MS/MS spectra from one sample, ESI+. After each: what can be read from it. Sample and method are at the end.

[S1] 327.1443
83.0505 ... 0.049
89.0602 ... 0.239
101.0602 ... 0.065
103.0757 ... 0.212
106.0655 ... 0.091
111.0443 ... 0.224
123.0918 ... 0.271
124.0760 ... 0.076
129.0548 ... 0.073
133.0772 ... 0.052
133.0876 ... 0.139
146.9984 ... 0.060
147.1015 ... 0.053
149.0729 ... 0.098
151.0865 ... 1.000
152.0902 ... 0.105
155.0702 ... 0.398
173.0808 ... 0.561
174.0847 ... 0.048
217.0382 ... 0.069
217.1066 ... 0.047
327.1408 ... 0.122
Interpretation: Ion formula probably C14H24NaO7+. This ion alone may not settle the call. RT = 190 s.
Peak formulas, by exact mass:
  m/z 83.0505 C5H7O+
  m/z 89.0602 C4H9O2+
  m/z 101.0602 C5H9O2+
  m/z 103.0757 C5H11O2+
  m/z 111.0443 C6H7O2+
  m/z 129.0548 C6H9O3+
  m/z 147.1015 C7H15O3+
  m/z 327.1408 C14H24NaO7+ precursor

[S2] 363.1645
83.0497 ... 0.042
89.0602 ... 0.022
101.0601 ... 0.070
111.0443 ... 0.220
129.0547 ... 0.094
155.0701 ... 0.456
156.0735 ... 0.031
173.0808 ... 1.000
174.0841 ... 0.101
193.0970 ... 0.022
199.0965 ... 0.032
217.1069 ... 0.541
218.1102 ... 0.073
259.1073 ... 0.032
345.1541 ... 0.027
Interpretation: Tentatively O=C(O)CCCCC(=O)OCCOCCOC(=O)CCCCC(=O)O (C16H26O9, [M+H]+). Likely class: Carboxylic acids and derivatives. RT = 190 s.
Chance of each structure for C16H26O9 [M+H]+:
  O=C(O)CCCCC(=O)OCCOCCOC(=O)CCCCC(=O)O (57%)
  something else (43%)
Peak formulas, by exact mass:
  m/z 83.0497 C5H7O+
  m/z 101.0601 C5H9O2+
  m/z 111.0443 C6H7O2+
  m/z 129.0547 C6H9O3+

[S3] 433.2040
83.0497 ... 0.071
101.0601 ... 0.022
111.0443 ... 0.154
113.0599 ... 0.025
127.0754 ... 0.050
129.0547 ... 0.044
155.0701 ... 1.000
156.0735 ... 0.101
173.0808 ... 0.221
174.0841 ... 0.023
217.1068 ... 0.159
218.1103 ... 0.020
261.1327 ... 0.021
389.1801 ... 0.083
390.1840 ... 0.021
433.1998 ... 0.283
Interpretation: Tentatively 1,4,7,14,17,20-hexaoxacyclohexacosane-8,13,21,26-tetrone, O=C1CCCCC(=O)OCCOCCOC(=O)CCCCC(=O)OCCOCCO1 (C20H32O10, [M+H]+). Likely class: Carboxylic acids and derivatives. RT = 191 s.
Chance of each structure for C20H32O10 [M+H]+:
  1,4,7,14,17,20-hexaoxacyclohexacosane-8,13,21,26-tetrone, O=C1CCCCC(=O)OCCOCCOC(=O)CCCCC(=O)OCCOCCO1 (67%)
  something else (33%)
Peak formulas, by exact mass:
  m/z 83.0497 C5H7O+
  m/z 111.0443 C6H7O2+
  m/z 127.0754 C7H11O2+
  m/z 129.0547 C6H9O3+
  m/z 389.1801 C18H29O9+

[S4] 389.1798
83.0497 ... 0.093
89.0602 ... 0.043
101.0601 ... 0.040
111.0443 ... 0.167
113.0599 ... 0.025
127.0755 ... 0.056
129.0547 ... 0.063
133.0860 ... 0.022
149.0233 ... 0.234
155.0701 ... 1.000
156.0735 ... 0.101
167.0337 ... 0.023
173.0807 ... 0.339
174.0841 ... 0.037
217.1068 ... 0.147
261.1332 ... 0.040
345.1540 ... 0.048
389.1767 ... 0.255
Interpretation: Tentatively 1,4,7,14,17-pentaoxacyclotricosane-8,13,18,23-tetrone, O=C1CCCCC(=O)OCCOC(=O)CCCCC(=O)OCCOCCO1 (C18H28O9, [M+H]+). RT = 191 s.
Chance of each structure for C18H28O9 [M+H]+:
  1,4,7,14,17-pentaoxacyclotricosane-8,13,18,23-tetrone, O=C1CCCCC(=O)OCCOC(=O)CCCCC(=O)OCCOCCO1 (65%)
  something else (35%)
Peak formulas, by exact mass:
  m/z 83.0497 C5H7O+
  m/z 89.0602 C4H9O2+
  m/z 111.0443 C6H7O2+
  m/z 127.0755 C7H11O2+
  m/z 129.0547 C6H9O3+
  m/z 149.0233 C8H5O3+
  m/z 345.1540 C16H25O8+

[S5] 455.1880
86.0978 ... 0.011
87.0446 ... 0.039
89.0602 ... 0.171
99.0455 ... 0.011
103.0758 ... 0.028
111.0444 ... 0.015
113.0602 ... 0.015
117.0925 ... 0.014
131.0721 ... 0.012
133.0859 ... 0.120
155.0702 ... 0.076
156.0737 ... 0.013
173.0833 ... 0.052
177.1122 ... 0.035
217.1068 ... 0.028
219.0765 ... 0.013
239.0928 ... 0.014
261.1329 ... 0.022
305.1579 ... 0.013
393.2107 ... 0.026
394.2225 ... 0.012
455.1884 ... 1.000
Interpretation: Ion formula probably C20H32NaO10+. RT = 192 s.
Chance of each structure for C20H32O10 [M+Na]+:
  1,4,7,14,17,20-hexaoxacyclohexacosane-8,13,21,26-tetrone, O=C1CCCCC(=O)OCCOCCOC(=O)CCCCC(=O)OCCOCCO1 (14%)
  something else (86%)
Peak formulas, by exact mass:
  m/z 87.0446 C4H7O2+
  m/z 89.0602 C4H9O2+
  m/z 99.0455 C5H7O2+
  m/z 103.0758 C5H11O2+
  m/z 111.0444 C6H7O2+
  m/z 113.0602 C6H9O2+
  m/z 117.0925 C6H13O2+
  m/z 131.0721 C6H11O3+
  m/z 177.1122 C8H17O4+
  m/z 239.0928 C12H15O5+
  m/z 305.1579 C12H26NaO7+
  m/z 455.1884 C20H32NaO10+ precursor

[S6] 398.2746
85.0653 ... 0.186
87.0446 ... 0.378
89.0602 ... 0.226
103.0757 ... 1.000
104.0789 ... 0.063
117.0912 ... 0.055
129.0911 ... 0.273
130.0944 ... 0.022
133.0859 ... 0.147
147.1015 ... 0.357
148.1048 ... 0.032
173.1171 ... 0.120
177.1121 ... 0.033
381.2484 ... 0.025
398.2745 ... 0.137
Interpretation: Tentatively C=CCOCCOCCOCCOCCOCCOCCOCCOC (C18H36O8, [M+NH4]+). Likely class: Organooxygen compounds. RT = 192 s.
Chance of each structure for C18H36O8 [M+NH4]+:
  C=CCOCCOCCOCCOCCOCCOCCOCCOC (69%)
  something else (31%)
Peak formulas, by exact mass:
  m/z 85.0653 C5H9O+
  m/z 87.0446 C4H7O2+
  m/z 89.0602 C4H9O2+
  m/z 103.0757 C5H11O2+
  m/z 117.0912 C6H13O2+
  m/z 129.0911 C7H13O2+
  m/z 147.1015 C7H15O3+
  m/z 173.1171 C9H17O3+
  m/z 398.2745 C18H40NO8+ precursor

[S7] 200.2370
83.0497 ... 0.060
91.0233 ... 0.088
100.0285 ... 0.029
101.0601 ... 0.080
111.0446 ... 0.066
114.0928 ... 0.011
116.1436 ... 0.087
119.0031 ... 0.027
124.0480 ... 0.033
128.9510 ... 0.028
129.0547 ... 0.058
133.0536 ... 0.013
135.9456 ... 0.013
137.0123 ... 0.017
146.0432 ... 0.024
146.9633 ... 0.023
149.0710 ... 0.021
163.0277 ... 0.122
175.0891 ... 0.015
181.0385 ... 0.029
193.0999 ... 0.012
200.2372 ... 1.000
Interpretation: Ion formula probably C13H30N+. May be an in-source fragment. RT = 192 s

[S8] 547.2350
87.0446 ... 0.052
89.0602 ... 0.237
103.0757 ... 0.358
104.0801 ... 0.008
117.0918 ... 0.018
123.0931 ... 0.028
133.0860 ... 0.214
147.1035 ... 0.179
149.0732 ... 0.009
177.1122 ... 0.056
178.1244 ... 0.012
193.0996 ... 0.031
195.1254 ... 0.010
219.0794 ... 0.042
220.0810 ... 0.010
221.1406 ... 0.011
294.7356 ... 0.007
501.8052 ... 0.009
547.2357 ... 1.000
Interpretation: Likely formula C23H40O13 ([M+Na]+, ion C23H40NaO13+). This ion alone may not settle the call. RT = 192 s.
Peak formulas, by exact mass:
  m/z 87.0446 C4H7O2+
  m/z 89.0602 C4H9O2+
  m/z 103.0757 C5H11O2+
  m/z 117.0918 C6H13O2+
  m/z 147.1035 C7H15O3+
  m/z 177.1122 C8H17O4+
  m/z 547.2357 C23H40NaO13+ precursor

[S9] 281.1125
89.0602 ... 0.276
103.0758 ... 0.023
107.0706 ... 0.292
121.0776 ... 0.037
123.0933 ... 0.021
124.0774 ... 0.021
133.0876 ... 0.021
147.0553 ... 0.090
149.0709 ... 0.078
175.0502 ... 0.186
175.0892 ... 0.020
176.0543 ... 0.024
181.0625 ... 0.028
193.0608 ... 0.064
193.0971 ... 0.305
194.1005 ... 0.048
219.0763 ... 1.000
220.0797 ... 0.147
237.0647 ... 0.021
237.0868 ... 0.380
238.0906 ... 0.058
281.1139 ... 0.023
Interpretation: Ion formula probably C13H17N2O5+. This scan alone may not settle the call. RT = 193 s.
Chance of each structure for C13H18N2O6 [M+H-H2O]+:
  Cc1ccc(NC(=O)OCCO)cc1NC(=O)OCCO (21%)
  something else (79%)
Peak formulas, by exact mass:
  m/z 89.0602 C4H9O2+
  m/z 107.0706 C4H11O3+
  m/z 147.0553 C8H7N2O+
  m/z 149.0709 C8H9N2O+
  m/z 175.0502 C9H7N2O2+
  m/z 193.0608 C9H9N2O3+
  m/z 193.0971 C10H13N2O2+
  m/z 219.0763 C11H11N2O3+
  m/z 237.0868 C11H13N2O4+
  m/z 281.1139 C13H17N2O5+ precursor

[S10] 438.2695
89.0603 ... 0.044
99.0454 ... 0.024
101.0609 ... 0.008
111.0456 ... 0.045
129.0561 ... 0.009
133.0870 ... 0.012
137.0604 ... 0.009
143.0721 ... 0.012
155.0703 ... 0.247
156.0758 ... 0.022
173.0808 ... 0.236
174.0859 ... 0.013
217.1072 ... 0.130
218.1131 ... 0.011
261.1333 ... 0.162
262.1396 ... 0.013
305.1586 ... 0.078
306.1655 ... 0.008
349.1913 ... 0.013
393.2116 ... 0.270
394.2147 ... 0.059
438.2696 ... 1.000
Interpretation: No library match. Formula: undetermined. Precursor loses C2H7N to 393.2116. Fragments with one fitting formula: 89.0603 C4H9O2+. RT = 193 s

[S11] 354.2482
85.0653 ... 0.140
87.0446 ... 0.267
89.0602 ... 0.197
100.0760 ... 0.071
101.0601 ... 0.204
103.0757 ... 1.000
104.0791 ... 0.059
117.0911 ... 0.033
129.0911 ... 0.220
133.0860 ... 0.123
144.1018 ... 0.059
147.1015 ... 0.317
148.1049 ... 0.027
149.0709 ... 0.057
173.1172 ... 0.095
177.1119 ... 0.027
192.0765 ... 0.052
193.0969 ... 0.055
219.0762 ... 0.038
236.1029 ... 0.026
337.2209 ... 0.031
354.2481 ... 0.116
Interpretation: Likely formula C16H32O7 ([M+NH4]+, ion C16H36NO7+). This scan alone may not settle the call. RT = 193 s.
Peak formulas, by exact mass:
  m/z 85.0653 C5H9O+
  m/z 87.0446 C4H7O2+
  m/z 89.0602 C4H9O2+
  m/z 101.0601 C5H9O2+
  m/z 103.0757 C5H11O2+
  m/z 129.0911 C7H13O2+
  m/z 147.1015 C7H15O3+
  m/z 173.1172 C9H17O3+
  m/z 354.2481 C16H36NO7+ precursor

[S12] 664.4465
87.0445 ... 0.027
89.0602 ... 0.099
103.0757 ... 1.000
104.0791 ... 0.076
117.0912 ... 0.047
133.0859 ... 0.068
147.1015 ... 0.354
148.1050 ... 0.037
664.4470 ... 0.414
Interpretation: Likely formula C30H62O14 ([M+NH4]+, ion C30H66NO14+). This scan alone may not settle the call. RT = 194 s.
Peak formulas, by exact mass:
  m/z 89.0602 C4H9O2+
  m/z 103.0757 C5H11O2+
  m/z 117.0912 C6H13O2+
  m/z 147.1015 C7H15O3+
  m/z 664.4470 C30H66NO14+ precursor

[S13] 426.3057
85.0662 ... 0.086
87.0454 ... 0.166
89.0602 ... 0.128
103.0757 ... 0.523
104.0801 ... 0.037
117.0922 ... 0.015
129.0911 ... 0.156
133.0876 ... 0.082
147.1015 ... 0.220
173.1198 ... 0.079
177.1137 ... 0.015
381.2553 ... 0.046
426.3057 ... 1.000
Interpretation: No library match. Ranked ion formulas (unconfirmed): C20H44NO8+ (score 0.32, explains 85%). Fragments with one fitting formula: 89.0602 C4H9O2+, 87.0454 C4H7O2+. RT = 195 s

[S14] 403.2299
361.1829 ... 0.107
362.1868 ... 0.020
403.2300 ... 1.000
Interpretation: Likely formula C18H36O8 ([M+Na]+, ion C18H36NaO8+). Likely class: Organooxygen compounds. This ion alone may not settle the call. RT = 195 s.
Peak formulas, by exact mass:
  m/z 361.1829 C15H30NaO8+
  m/z 403.2300 C18H36NaO8+ precursor

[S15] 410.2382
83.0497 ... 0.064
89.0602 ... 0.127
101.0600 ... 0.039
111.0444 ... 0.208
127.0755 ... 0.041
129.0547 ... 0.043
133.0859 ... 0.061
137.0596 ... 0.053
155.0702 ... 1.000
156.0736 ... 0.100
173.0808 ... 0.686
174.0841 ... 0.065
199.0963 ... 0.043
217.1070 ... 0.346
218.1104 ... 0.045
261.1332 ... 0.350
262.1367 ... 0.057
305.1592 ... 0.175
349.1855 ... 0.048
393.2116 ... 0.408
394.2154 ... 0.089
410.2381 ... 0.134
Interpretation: Likely formula C18H32O9 ([M+NH4]+, ion C18H36NO9+). RT = 197 s.
Chance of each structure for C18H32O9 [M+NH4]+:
  O=C1CCCCC(=O)OCCOCCOCCOCCOCCOCCO1 (in silico) (12%)
  something else (88%)
Peak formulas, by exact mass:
  m/z 83.0497 C5H7O+
  m/z 89.0602 C4H9O2+
  m/z 111.0444 C6H7O2+
  m/z 127.0755 C7H11O2+
  m/z 129.0547 C6H9O3+
  m/z 137.0596 C8H9O2+
  m/z 199.0963 C10H15O4+
  m/z 261.1332 C12H21O6+
  m/z 305.1592 C14H25O7+
  m/z 349.1855 C16H29O8+
  m/z 393.2116 C18H33O9+
  m/z 410.2381 C18H36NO9+ precursor

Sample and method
Organism or sample type: Homo sapiens
Instrument: Q Exactive
Preparation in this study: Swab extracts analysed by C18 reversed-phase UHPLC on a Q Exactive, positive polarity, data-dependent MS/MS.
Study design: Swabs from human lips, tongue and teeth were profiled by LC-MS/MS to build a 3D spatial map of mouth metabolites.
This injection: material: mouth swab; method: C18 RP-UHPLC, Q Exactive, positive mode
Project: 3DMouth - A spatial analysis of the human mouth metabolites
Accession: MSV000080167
